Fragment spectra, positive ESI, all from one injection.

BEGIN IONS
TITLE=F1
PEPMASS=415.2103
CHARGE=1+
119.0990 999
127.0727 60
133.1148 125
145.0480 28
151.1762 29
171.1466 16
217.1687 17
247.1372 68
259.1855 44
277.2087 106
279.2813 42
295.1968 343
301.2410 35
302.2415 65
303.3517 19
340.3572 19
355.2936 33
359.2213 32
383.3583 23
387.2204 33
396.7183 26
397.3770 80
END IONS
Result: Best ion formula, uncertain: C24H31O6+. This scan alone may not settle the call. Some main peaks are unassigned, so the spectrum may be mixed. RT = 687 s

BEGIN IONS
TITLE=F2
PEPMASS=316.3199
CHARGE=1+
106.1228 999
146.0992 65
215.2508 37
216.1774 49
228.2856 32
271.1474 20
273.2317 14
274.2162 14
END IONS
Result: Best ion formula, uncertain: C19H42NO2+. This scan alone may not settle the call. Some main peaks are unassigned, so the spectrum may be mixed. RT = 679 s

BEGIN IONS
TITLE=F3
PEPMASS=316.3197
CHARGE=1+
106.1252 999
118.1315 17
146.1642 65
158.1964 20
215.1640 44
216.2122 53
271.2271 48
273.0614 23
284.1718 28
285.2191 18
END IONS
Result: Best ion formula, uncertain: C19H42NO2+. This scan alone may not settle the call. Some main peaks are unassigned, so the spectrum may be mixed. RT = 684 s

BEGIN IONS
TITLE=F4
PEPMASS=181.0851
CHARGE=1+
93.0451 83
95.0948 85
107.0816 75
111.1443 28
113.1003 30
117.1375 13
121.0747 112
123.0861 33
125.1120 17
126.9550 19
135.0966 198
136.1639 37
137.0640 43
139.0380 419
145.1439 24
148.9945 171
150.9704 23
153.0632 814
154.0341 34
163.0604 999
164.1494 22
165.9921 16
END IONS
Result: Losses from the precursor: C3H6 to 139.0380. Best ion formula, uncertain: C10H13O3+. This scan alone may not settle the call. Some main peaks are unassigned, so the spectrum may be mixed. RT = 683 s

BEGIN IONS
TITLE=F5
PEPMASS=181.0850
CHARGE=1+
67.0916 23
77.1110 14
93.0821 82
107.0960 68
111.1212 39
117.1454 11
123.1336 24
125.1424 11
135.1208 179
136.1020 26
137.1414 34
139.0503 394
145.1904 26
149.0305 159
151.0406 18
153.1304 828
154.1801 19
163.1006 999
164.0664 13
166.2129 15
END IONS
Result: Best ion formula, uncertain: C10H13O3+. This scan alone may not settle the call. Some main peaks are unassigned, so the spectrum may be mixed. RT = 680 s

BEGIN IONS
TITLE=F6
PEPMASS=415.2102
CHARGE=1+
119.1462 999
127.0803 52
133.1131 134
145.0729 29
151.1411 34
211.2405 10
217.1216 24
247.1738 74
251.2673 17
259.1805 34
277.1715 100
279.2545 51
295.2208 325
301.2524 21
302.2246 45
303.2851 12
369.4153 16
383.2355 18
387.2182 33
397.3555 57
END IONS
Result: Best ion formula, uncertain: C22H32NaO6+. This scan alone may not settle the call. Some main peaks are unassigned, so the spectrum may be mixed. RT = 683 s

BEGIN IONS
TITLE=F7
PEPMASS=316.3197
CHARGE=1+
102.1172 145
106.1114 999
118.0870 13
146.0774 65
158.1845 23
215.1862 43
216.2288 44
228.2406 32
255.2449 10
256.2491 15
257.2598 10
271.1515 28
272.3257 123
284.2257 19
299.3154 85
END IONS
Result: Best ion formula, uncertain: C19H42NO2+. This scan alone may not settle the call. Some main peaks are unassigned, so the spectrum may be mixed. RT = 683 s

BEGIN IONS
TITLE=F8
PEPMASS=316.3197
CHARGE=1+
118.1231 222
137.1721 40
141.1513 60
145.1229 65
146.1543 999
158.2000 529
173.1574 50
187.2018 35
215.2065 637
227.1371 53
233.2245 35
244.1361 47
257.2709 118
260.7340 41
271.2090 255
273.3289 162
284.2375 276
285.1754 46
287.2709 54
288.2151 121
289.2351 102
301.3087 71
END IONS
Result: Best ion formula, uncertain: C19H42NO2+. This scan alone may not settle the call. Some main peaks are unassigned, so the spectrum may be mixed. RT = 681 s

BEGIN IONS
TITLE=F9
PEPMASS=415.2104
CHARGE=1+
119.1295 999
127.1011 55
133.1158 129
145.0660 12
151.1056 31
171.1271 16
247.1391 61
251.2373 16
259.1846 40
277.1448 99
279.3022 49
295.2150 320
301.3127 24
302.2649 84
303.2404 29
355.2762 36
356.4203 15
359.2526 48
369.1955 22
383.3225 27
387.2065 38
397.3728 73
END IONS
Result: Best ion formula, uncertain: C24H31O6+. This scan alone may not settle the call. Some main peaks are unassigned, so the spectrum may be mixed. RT = 689 s

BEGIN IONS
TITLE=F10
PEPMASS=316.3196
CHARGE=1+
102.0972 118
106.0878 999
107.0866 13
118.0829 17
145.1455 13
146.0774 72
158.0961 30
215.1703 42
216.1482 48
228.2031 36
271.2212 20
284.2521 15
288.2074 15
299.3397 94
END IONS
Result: Best ion formula, uncertain: C19H42NO2+. This scan alone may not settle the call. RT = 680 s

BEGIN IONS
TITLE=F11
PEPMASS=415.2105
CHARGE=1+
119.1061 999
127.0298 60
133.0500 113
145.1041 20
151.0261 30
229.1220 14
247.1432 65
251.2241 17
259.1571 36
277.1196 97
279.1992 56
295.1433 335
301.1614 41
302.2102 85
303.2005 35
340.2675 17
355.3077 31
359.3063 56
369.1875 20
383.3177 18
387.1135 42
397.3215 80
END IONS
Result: Best ion formula, uncertain: C24H31O6+. This scan alone may not settle the call. RT = 688 s

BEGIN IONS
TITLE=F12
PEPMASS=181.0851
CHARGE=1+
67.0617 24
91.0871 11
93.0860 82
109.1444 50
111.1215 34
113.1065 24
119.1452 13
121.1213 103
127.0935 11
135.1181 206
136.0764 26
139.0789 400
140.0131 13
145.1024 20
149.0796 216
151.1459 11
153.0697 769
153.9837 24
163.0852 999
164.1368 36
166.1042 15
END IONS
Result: Best ion formula, uncertain: C10H13O3+. This scan alone may not settle the call. Some main peaks are unassigned, so the spectrum may be mixed. RT = 684 s

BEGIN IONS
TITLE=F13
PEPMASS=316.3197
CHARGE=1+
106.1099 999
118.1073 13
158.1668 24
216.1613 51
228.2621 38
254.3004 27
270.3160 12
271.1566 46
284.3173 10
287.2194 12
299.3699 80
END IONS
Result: Best ion formula, uncertain: C19H42NO2+. This scan alone may not settle the call. Some main peaks are unassigned, so the spectrum may be mixed. RT = 682 s

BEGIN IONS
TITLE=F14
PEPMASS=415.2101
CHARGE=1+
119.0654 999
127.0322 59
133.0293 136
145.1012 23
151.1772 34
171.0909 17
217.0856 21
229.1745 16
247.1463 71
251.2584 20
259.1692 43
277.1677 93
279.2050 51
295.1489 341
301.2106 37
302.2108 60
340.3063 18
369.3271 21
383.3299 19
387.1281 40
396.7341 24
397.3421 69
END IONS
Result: Best ion formula, uncertain: C22H32NaO6+. This scan alone may not settle the call. Some main peaks are unassigned, so the spectrum may be mixed. RT = 684 s

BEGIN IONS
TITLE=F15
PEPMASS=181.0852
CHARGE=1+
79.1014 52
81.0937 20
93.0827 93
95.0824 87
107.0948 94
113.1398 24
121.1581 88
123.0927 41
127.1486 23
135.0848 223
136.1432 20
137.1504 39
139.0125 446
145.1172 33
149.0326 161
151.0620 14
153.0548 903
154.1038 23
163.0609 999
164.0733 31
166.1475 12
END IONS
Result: Losses from the precursor: C2H4 to 153.0548. Best ion formula, uncertain: C10H13O3+. This scan alone may not settle the call. Some main peaks are unassigned, so the spectrum may be mixed. RT = 679 s

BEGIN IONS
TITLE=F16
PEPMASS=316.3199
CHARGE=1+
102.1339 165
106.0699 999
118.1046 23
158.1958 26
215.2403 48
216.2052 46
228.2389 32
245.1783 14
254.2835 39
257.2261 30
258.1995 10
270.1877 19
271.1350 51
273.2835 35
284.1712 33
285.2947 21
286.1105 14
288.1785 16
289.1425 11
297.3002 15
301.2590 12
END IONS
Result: Best ion formula, uncertain: C19H42NO2+. This scan alone may not settle the call. Some main peaks are unassigned, so the spectrum may be mixed. RT = 685 s

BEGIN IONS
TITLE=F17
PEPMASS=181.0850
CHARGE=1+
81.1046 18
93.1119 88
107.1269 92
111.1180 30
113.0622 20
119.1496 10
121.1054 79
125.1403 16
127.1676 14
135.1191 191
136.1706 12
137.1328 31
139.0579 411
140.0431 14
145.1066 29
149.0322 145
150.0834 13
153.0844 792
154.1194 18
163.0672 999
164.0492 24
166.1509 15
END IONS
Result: Best ion formula, uncertain: C10H13O3+. This scan alone may not settle the call. Some main peaks are unassigned, so the spectrum may be mixed. RT = 682 s

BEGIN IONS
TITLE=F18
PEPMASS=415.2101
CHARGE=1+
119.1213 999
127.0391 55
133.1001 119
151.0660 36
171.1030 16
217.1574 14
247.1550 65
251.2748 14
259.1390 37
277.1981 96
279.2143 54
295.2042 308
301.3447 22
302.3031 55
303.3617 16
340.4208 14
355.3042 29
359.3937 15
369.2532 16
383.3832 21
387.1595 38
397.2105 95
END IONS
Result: Best ion formula, uncertain: C24H31O6+. This scan alone may not settle the call. Some main peaks are unassigned, so the spectrum may be mixed. RT = 686 s

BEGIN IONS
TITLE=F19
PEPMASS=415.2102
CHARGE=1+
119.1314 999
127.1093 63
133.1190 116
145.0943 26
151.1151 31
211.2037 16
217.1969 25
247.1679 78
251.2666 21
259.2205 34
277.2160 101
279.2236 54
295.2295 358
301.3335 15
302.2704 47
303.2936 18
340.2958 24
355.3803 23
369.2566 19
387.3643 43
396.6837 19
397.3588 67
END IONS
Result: Best ion formula, uncertain: C22H32NaO6+. This scan alone may not settle the call. Some main peaks are unassigned, so the spectrum may be mixed. RT = 683 s

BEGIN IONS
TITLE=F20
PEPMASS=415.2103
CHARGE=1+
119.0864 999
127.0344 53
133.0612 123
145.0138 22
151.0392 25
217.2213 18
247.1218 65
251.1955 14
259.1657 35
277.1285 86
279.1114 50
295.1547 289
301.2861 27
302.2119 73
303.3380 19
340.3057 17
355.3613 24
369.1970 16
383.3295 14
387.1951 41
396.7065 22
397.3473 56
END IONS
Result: Best ion formula, uncertain: C24H31O6+. This scan alone may not settle the call. RT = 685 s

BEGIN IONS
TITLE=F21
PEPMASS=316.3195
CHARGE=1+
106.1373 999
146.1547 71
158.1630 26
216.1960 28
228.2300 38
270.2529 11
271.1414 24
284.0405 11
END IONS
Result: Best ion formula, uncertain: C19H42NO2+. This scan alone may not settle the call. Some main peaks are unassigned, so the spectrum may be mixed. RT = 682 s

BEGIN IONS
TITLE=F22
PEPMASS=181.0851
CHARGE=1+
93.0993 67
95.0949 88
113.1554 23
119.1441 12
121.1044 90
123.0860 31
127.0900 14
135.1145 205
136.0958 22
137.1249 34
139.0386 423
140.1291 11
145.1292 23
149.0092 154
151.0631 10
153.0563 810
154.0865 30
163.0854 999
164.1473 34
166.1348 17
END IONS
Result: Losses from the precursor: C3H6 to 139.0386. Best ion formula, uncertain: C10H13O3+. This scan alone may not settle the call. Some main peaks are unassigned, so the spectrum may be mixed. RT = 681 s

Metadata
Source: Homo sapiens
MS platform: LTQ Orbitrap Velos (Thermo Scientific)
Material: maternal plasma
Dataset: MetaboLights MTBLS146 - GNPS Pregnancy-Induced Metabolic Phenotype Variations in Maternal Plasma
Keywords: Homo sapiens
